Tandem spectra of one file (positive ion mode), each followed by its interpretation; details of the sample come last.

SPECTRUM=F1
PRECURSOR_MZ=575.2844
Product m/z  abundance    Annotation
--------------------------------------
127.085      67
175.092      68
181.099      17           C9H13N2O2+
183.150      50           C10H19N2O+
199.072      18
217.084      20
217.133      100          C13H17N2O+
226.118      31           C10H16N3O3+
229.120      31
229.155      29           C11H21N2O3+
234.109      23           C8H16N3O5+
244.133      18           C15H18NO2+
245.077      42
245.130      45
247.130      22
331.163      80
428.221      70
429.215      20           C22H29N4O5+
Interpretation: C27H39N6O8+; most likely C27H38N6O8 as [M+H]+. No structure assigned. Retention 178 s.
Candidates for C27H38N6O8 [M+H]+, with the chance of each: CC(NC(=O)CNC(=O)C1CCCN1C(=O)C1CCCN1C(=O)C(N)Cc1ccccc1)C(=O)NC(CO)C(=O)O (in silico) (14%) | NC(=O)CCC(NC(=O)C1CCCN1C(=O)C1CCCN1C(=O)C(N)Cc1ccccc1)C(=O)NC(CO)C(=O)O (7%) | none of these (79%)

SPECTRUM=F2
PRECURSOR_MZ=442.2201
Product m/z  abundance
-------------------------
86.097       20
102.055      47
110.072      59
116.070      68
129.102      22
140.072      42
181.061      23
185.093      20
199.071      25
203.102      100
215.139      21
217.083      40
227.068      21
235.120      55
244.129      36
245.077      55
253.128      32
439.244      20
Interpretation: Small ions: 116.070 C5H10NO2+, 102.055 C4H8NO2+, 86.097 C5H12N+. Retention 176 s.

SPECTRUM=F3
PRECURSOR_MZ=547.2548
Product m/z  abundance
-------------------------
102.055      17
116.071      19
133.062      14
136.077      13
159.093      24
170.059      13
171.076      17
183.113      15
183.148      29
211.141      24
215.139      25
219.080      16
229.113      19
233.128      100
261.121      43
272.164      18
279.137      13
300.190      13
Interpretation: Small ions: 116.071 C5H10NO2+, 102.055 C4H8NO2+. Retention 178 s.

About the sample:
Mass spectrometer: maXis
Sample metadata: setting: bioreactor; time: 6 h; treatment: Glycocholic acid
Title: Bile Acid Bioreactor Samples
